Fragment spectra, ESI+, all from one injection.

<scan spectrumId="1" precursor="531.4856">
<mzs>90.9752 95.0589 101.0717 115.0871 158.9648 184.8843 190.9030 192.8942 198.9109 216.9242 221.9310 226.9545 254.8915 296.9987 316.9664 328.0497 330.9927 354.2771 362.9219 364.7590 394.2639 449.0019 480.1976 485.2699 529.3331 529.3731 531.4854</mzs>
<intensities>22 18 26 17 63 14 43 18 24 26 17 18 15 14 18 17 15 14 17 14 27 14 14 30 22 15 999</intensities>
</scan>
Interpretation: Ion formula probably C32H64N2NaO2+. This ion alone may not settle the call. tR 9.7 min.

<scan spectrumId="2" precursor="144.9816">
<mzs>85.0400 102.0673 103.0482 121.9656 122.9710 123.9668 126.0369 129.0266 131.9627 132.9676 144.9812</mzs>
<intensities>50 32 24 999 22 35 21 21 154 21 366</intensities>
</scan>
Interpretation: Likely inorganic or metal-containing ion. Confidence 0.80. tR 9.7 min.

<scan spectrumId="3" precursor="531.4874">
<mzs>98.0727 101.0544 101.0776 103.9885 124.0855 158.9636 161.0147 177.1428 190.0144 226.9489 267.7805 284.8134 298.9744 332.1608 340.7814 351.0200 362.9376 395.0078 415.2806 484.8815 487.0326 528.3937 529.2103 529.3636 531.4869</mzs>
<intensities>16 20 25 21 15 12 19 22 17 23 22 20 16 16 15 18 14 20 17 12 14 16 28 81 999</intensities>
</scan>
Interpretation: Ion formula probably C32H64N2NaO2+. This ion alone may not settle the call. tR 9.7 min.

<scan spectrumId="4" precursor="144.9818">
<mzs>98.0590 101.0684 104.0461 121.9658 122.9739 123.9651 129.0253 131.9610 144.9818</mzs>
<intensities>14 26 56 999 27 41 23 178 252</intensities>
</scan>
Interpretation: Likely inorganic or metal-containing ion. Confidence 0.80. tR 9.8 min.

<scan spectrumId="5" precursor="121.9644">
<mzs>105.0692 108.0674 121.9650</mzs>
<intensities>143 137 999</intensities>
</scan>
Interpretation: Likely inorganic or metal-containing ion. A better scan would help confirm this. Confidence 0.78. tR 9.9 min.

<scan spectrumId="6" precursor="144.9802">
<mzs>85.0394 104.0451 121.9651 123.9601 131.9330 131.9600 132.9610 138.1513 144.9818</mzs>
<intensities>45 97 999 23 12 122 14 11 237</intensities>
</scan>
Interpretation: Likely inorganic or metal-containing ion. Confidence 0.80. tR 9.9 min.

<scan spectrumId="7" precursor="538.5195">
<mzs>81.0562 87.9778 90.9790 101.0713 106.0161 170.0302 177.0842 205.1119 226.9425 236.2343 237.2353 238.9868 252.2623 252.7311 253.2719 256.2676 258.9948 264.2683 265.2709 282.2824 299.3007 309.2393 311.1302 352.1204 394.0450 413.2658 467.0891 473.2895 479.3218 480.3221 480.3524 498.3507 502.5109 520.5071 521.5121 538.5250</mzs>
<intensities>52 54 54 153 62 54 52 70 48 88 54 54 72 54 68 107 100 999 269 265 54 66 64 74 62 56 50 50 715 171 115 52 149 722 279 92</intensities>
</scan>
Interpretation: Ion C34H68NO3+, likely [M+H]+ of C34H67NO3; structure open. tR 9.9 min.

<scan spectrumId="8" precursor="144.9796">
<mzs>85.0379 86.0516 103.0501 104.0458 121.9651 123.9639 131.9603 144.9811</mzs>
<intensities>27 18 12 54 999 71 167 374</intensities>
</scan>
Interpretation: Likely inorganic or metal-containing ion. Confidence 0.80. tR 9.9 min.

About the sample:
Species: Homo sapiens
Instrument: maXis impact HD
Preparation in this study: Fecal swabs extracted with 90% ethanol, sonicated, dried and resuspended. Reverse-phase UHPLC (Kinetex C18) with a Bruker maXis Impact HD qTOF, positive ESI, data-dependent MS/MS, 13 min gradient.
Extract: 90% ethanol-water
Material: stool (fecal swab)
Method: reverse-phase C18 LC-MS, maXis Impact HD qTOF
Dataset: American Gut Phase 1 - Metabolomics
Tags: human, stool, fecal, metabolome
MassIVE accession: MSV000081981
